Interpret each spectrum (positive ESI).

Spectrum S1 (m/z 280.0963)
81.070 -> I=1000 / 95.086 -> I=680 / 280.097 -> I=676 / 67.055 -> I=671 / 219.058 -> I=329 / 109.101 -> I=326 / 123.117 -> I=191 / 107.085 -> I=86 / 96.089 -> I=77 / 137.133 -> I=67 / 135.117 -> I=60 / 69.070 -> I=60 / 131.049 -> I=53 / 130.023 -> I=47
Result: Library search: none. No formula scored well. Fragments with one fitting formula: 123.117 C9H15+, 109.101 C8H13+, 107.085 C8H11+, 95.086 C7H11+, 81.070 C6H9+, 69.070 C5H9+, 67.055 C5H7+. Eluted at 288 s.

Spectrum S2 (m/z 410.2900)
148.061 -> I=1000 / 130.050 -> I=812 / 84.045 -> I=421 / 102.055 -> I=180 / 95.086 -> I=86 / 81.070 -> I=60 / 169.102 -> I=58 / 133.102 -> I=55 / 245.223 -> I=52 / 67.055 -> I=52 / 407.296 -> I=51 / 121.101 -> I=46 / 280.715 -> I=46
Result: C23H40NO5+; most likely C23H39NO5 as [M+H]+. No structure assigned. Likely class: Carboxylic acids and derivatives. Eluted at 339 s.
Fragment ions: 67.055: C5H7+; 81.070: C6H9+; 84.045: C4H6NO+; 95.086: C7H11+; 102.055: C4H8NO2+; 121.101: C9H13+; 130.050: C5H8NO3+; 133.102: C10H13+; 148.061: C5H10NO4+; 169.102: C13H13+

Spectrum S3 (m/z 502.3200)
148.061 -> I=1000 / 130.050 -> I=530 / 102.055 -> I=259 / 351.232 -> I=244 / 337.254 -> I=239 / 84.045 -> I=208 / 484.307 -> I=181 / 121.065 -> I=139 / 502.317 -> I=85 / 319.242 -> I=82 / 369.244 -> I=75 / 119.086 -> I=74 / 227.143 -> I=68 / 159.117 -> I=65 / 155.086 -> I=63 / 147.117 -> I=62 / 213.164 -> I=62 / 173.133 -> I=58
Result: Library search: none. Ranked ion formulas (unconfirmed): C26H48NO6S+ 0.86. If right, neutral C26H47NO6S, [M+H]+. If C26H48NO6S+: fragments: 369.244 C24H33O3+, 351.232 C24H31O2+, 337.254 C24H33O+, 319.242 C24H31+, 227.143 C16H19O+, 213.164 C16H21+, 173.133 C13H17+, 159.117 C12H15+, 155.086 C12H11+, 148.061 C5H10NO4+, 147.117 C11H15+, 130.050 C5H8NO3+, 121.065 C8H9O+, 119.086 C9H11+, 102.055 C4H8NO2+, 84.045 C4H6NO+. Eluted at 241 s.

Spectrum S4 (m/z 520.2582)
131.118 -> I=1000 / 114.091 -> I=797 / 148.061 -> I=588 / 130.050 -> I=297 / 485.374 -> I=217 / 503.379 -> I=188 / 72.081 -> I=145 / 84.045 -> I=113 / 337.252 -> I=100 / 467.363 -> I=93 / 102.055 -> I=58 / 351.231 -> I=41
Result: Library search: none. No formula scored well. Fragments with one fitting formula: 131.118 C6H15N2O+, 130.050 C5H8NO3+, 114.091 C6H12NO+, 102.055 C4H8NO2+, 84.045 C4H6NO+, 72.081 C4H10N+. Eluted at 243 s.

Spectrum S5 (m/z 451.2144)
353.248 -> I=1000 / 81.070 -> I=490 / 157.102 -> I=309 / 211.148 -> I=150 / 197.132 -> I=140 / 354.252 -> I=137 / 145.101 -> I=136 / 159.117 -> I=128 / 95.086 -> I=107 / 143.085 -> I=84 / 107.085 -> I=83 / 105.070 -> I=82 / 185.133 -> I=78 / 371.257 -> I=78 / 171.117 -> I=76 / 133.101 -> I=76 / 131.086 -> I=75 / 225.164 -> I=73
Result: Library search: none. Ranked ion formulas (unconfirmed): C24H35O6S+ 0.78. If right, neutral C24H34O6S, [M+H]+. If C24H35O6S+: peaks explained: 371.257 C24H35O3+, 353.248 C24H33O2+, 225.164 C17H21+, 211.148 C16H19+, 197.132 C15H17+, 185.133 C14H17+, 171.117 C13H15+, 159.117 C12H15+, 157.102 C12H13+, 145.101 C11H13+, 143.085 C11H11+, 133.101 C10H13+, 131.086 C10H11+, 107.085 C8H11+, 105.070 C8H9+, 95.086 C7H11+, 81.070 C6H9+. Eluted at 248 s.

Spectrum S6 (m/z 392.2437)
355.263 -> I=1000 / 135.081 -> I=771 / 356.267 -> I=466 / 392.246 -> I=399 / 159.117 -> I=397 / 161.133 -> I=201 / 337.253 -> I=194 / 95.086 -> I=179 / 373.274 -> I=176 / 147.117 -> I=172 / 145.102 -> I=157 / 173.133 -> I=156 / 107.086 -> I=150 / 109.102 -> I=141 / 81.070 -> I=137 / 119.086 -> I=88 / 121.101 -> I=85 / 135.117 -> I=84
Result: Ion formula probably C22H34NO5+. This scan alone may not settle the call. Eluted at 269 s.
Fragment ions: 81.070: C6H9+; 95.086: C7H11+; 107.086: C8H11+; 109.102: C8H13+; 119.086: C9H11+; 121.101: C9H13+; 135.081: C9H11O+; 135.117: C10H15+; 145.102: C11H13+; 147.117: C11H15+; 159.117: C12H15+; 161.133: C12H17+; 173.133: C13H17+; 392.246: C22H34NO5+ precursor

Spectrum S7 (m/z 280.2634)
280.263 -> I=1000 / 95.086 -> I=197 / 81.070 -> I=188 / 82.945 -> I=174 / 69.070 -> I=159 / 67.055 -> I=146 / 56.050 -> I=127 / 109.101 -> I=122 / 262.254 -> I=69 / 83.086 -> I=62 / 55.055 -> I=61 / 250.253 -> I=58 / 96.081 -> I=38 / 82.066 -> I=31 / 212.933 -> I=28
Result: A weak lead: SPB 18:2;O2, C18H35NO2, [M+H-H2O]+. Eluted at 328 s.
Fragment ions: 55.055: C4H7+; 56.050: C3H6N+; 67.055: C5H7+; 69.070: C5H9+; 81.070: C6H9+; 82.066: C5H8N+; 83.086: C6H11+; 95.086: C7H11+; 96.081: C6H10N+; 109.101: C8H13+; 250.253: C17H32N+ (CH2O lost); 262.254: C18H32N+ (H2O lost); 280.263: C18H34NO+ precursor

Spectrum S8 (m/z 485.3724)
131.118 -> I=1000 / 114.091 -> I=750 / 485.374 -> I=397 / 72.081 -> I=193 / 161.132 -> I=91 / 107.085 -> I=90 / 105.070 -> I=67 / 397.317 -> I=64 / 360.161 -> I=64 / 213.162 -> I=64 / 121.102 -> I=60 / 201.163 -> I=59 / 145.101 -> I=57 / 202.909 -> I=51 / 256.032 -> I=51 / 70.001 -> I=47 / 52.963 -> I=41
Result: C28H50N2NaO3+; most likely C28H50N2O3 as [M+Na]+. No structure assigned. Likely class: Steroids and steroid derivatives. This ion alone may not settle the call. Eluted at 245 s.
Fragment ions: 72.081: C4H10N+; 105.070: C8H9+; 107.085: C8H11+; 114.091: C6H12NO+; 121.102: C9H13+; 131.118: C6H15N2O+; 145.101: C11H13+; 485.374: C28H50N2NaO3+ precursor

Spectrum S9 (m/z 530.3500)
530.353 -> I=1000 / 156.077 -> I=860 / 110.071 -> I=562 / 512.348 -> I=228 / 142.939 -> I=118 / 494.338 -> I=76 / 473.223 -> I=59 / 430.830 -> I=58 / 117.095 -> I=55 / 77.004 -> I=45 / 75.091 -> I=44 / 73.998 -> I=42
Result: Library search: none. No formula scored well. Fragments with one fitting formula: 156.077 C6H10N3O2+, 110.071 C5H8N3+, 75.091 C3H11N2+. Possible markers: 110.071 (histidine immonium). Eluted at 265 s.

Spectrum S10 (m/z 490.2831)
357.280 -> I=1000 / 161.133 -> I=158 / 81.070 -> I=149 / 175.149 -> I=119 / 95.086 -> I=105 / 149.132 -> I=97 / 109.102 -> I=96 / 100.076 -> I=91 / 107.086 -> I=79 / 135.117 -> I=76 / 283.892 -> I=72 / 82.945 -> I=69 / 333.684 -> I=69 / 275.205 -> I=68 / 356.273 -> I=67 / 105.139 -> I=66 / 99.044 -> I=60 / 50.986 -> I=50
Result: Ion formula probably C24H44NO7S+. This scan alone may not settle the call. Eluted at 292 s.

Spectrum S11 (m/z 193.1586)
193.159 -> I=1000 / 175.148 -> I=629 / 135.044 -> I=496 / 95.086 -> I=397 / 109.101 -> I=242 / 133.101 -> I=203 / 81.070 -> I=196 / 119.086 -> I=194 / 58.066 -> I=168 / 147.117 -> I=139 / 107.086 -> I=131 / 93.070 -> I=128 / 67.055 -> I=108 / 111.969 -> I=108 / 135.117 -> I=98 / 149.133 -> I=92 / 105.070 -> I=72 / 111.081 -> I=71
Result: C13H21O+; most likely C13H20O as [M+H]+. No structure assigned. Eluted at 455 s.
Fragment ions: 67.055: C5H7+; 81.070: C6H9+; 93.070: C7H9+; 95.086: C7H11+ (C6H10O lost); 105.070: C8H9+ (C5H12O lost); 107.086: C8H11+ (C5H10O lost); 109.101: C8H13+ (C5H8O lost); 111.081: C7H11O+ (C6H10 lost); 119.086: C9H11+ (C4H10O lost); 133.101: C10H13+ (C3H8O lost); 135.117: C10H15+ (C3H6O lost); 147.117: C11H15+ (C2H6O lost); 149.133: C11H17+ (C2H4O lost); 175.148: C13H19+ (H2O lost); 193.159: C13H21O+ precursor

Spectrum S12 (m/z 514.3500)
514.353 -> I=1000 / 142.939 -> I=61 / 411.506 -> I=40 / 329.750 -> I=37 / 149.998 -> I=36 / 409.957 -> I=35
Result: The ion is C29H49NNaO5+. This ion alone may not settle the call. Eluted at 320 s.

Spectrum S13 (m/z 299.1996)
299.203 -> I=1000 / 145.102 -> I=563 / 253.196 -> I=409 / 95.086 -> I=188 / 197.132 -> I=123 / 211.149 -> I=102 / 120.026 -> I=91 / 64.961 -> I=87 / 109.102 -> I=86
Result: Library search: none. Ranked ion formulas (unconfirmed): C20H27O2+ 0.67. If C20H27O2+: assigned ions: 253.196 C19H25+, 211.149 C16H19+, 197.132 C15H17+, 145.102 C11H13+, 95.086 C7H11+. Eluted at 397 s.

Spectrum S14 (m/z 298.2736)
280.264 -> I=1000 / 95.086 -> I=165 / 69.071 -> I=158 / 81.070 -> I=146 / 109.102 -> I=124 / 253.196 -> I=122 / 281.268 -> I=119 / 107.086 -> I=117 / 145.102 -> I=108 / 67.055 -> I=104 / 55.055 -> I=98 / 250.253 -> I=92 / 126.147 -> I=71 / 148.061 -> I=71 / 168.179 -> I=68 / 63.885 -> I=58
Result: A weak lead: SPB 18:2;O2, C18H35NO2, [M+H]+. Eluted at 327 s.
Fragment ions: 55.055: C4H7+; 67.055: C5H7+; 69.071: C5H9+; 81.070: C6H9+; 95.086: C7H11+; 107.086: C8H11+; 109.102: C8H13+; 145.102: C11H13+; 250.253: C17H32N+ (CH4O2 lost); 280.264: C18H34NO+ (H2O lost)

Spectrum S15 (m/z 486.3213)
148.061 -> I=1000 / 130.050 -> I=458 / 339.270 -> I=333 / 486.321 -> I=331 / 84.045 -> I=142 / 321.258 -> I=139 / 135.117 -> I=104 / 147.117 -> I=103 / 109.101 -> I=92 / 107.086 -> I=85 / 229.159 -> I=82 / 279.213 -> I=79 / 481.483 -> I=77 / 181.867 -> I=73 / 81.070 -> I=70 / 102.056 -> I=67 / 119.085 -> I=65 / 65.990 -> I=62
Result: Likely Glu-DCA, CC(CCC(=O)NC(CCC(=O)O)C(=O)O)C1CCC2C3CCC4CC(O)CCC4(C)C3CC(O)C12C or a close isomer (C29H47NO7, [M+H-2H2O]+). Likely class: Steroids and steroid derivatives. Eluted at 301 s.
Ranked candidates for C29H47NO7 [M+H-2H2O]+: 15% Glu-DCA, CC(CCC(=O)NC(CCC(=O)O)C(=O)O)C1CCC2C3CCC4CC(O)CCC4(C)C3CC(O)C12C; 15% Glutamate conjugated chenodeoxycholic acid, CC(CCC(=O)NC(CCC(=O)O)C(=O)O)C1CCC2C3C(O)CC4CC(O)CCC4(C)C3CCC12C; 70% not listed
Fragment ions: 81.070: C6H9+; 84.045: C4H6NO+; 102.056: C4H8NO2+; 107.086: C8H11+; 109.101: C8H13+; 119.085: C9H11+; 130.050: C5H8NO3+; 135.117: C10H15+; 147.117: C11H15+; 148.061: C5H10NO4+; 229.159: C16H21O+; 321.258: C24H33+; 339.270: C24H35O+; 486.321: C29H44NO5+ precursor

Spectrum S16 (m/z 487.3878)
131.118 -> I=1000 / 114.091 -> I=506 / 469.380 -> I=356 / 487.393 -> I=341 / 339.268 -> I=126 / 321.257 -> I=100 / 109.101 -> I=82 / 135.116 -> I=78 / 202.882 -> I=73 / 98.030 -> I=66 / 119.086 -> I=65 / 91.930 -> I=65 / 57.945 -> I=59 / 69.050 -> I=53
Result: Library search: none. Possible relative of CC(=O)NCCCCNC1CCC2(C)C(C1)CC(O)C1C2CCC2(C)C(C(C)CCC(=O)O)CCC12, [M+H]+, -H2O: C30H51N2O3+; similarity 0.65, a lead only. Ranked ion formulas (unconfirmed): C30H51N2O3+ 0.83. If right, neutral C30H50N2O3, [M+H]+. If C30H51N2O3+: main product ions: 469.380 C30H49N2O2+, 339.268 C24H35O+, 135.116 C10H15+, 131.118 C6H15N2O+, 119.086 C9H11+, 114.091 C6H12NO+, 109.101 C8H13+. Eluted at 279 s.

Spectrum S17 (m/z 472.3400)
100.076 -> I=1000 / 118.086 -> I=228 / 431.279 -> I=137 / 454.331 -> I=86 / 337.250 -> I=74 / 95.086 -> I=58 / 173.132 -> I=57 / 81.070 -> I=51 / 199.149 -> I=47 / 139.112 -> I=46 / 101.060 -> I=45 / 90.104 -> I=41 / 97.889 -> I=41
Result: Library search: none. Ranked ion formulas (unconfirmed): C22H51NO7P+ 0.33; C27H47NNaO4+ 0.14. Fragments with one fitting formula: 173.132 C13H17+, 118.086 C5H12NO2+, 100.076 C5H10NO+, 95.086 C7H11+, 81.070 C6H9+. Eluted at 260 s.

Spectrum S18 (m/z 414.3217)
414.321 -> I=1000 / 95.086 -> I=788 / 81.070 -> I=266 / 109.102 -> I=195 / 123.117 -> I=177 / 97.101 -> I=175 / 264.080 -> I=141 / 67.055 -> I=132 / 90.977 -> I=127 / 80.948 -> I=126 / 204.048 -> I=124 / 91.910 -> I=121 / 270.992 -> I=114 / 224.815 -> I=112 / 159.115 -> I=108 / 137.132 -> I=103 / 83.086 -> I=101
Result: Ion formula probably C23H44NO5+. Eluted at 343 s.
Fragment ions: 67.055: C5H7+; 81.070: C6H9+; 83.086: C6H11+; 95.086: C7H11+; 97.101: C7H13+; 109.102: C8H13+; 123.117: C9H15+; 137.132: C10H17+; 414.321: C23H44NO5+ precursor

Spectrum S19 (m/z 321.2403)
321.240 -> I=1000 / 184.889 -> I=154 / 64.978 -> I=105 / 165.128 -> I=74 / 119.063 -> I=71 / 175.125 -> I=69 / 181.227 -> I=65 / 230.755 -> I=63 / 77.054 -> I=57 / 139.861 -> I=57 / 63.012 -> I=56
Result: The ion is C18H34NaO3+. This ion alone may not settle the call. Eluted at 427 s.

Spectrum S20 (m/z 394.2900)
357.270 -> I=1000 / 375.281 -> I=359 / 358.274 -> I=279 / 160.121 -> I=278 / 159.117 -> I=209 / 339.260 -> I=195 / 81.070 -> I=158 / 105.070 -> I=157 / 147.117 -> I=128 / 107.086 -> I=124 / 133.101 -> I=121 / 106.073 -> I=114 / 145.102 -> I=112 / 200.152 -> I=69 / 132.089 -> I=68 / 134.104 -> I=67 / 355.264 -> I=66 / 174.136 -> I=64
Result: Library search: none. No formula scored well. Fragments with one fitting formula: 159.117 C12H15+, 147.117 C11H15+, 145.102 C11H13+, 133.101 C10H13+, 107.086 C8H11+, 105.070 C8H9+, 81.070 C6H9+. Eluted at 282 s.

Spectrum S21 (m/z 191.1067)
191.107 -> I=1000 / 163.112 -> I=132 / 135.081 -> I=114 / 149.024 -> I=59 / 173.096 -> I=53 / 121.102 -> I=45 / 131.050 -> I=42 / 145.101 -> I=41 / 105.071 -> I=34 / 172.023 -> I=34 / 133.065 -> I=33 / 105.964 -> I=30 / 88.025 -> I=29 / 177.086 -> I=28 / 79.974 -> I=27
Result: C12H15O2+; most likely C12H14O2 as [M+H]+. No structure assigned. Eluted at 315 s.
Ranked candidates for C12H14O2 [M+H]+: 17% Ligustilide, CCCC=C1OC(=O)C2=C1CCC=C2; 3% 5-methoxy-7-methyl-3,4-dihydro-1H-naphthalen-2-one, COc1cc(C)cc2c1CCC(=O)C2; 80% not listed
Fragment ions: 105.071: C8H9+ (C4H6O2 lost); 121.102: C9H13+ (C3H2O2 lost); 131.050: C9H7O+ (C3H8O lost); 133.065: C9H9O+ (C3H6O lost); 135.081: C9H11O+ (C3H4O lost); 145.101: C11H13+ (CH2O2 lost); 163.112: C11H15O+ (CO lost); 173.096: C12H13O+ (H2O lost); 191.107: C12H15O2+ precursor

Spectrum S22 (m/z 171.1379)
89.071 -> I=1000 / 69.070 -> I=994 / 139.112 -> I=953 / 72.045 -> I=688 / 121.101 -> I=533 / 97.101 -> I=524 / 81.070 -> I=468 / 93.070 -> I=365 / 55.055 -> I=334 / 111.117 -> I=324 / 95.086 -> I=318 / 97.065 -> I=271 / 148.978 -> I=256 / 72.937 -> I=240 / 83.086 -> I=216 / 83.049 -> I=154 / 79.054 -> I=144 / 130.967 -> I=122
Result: C10H19O2+; most likely C10H18O2 as [M+H]+. No structure assigned. Eluted at 455 s.
Fragment ions: 55.055: C4H7+; 69.070: C5H9+; 79.054: C6H7+ (C4H12O2 lost); 81.070: C6H9+ (C4H10O2 lost); 83.049: C5H7O+ (C5H12O lost); 83.086: C6H11+ (C4H8O2 lost); 93.070: C7H9+ (C3H10O2 lost); 95.086: C7H11+ (C3H8O2 lost); 97.065: C6H9O+ (C4H10O lost); 97.101: C7H13+ (C3H6O2 lost); 111.117: C8H15+ (C2H4O2 lost); 121.101: C9H13+ (CH6O2 lost); 139.112: C9H15O+ (CH4O lost)

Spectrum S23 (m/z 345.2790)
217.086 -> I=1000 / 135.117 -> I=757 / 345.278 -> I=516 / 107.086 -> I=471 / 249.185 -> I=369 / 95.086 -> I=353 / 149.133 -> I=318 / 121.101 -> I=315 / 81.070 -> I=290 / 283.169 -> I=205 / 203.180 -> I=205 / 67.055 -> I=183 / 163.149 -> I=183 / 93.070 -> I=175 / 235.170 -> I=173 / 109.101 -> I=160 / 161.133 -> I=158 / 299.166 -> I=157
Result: The ion is C23H37O2+. Eluted at 275 s.
Ranked candidates: 12% CC(CCC(=O)O)C1CCC2C1CCC1C2CCC2CC(O)CCC21C as [M+H-H2O]+; 9% CC(CCC(=O)O)C1CCC2C3CCC4CC(O)CCC4C3CCC12C as [M+H-H2O]+; 3% Cardanolide, CC12CCCCC1CCC1C2CCC2(C)C(C3COC(=O)C3)CCC12 as [M+H]+; 76% not listed
Fragment ions: 67.055: C5H7+; 81.070: C6H9+; 93.070: C7H9+; 95.086: C7H11+; 107.086: C8H11+; 109.101: C8H13+; 121.101: C9H13+; 135.117: C10H15+; 149.133: C11H17+; 161.133: C12H17+; 163.149: C12H19+; 203.180: C15H23+; 235.170: C15H23O2+; 249.185: C16H25O2+ (C7H12 lost); 345.278: C23H37O2+ precursor

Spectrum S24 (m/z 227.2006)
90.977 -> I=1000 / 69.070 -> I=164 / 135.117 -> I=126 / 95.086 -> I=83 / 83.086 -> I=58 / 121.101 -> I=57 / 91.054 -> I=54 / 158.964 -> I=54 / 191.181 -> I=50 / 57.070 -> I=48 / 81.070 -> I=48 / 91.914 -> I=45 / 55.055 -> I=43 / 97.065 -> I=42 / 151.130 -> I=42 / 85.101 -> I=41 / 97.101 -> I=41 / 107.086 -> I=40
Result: C14H27O2+; most likely C14H26O2 as [M+H]+. No structure assigned. Some main peaks are unassigned, so the spectrum may be mixed. Eluted at 419 s.

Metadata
Organism or sample type: Rattus norvegicus
Instrument: Q Exactive
Preparation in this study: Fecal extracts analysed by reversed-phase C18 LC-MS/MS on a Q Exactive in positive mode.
Material: feces
Setting: normal light-dark cycle
Treatment: prebiotic diet
Data set: ONR Primary - Rat - fecal
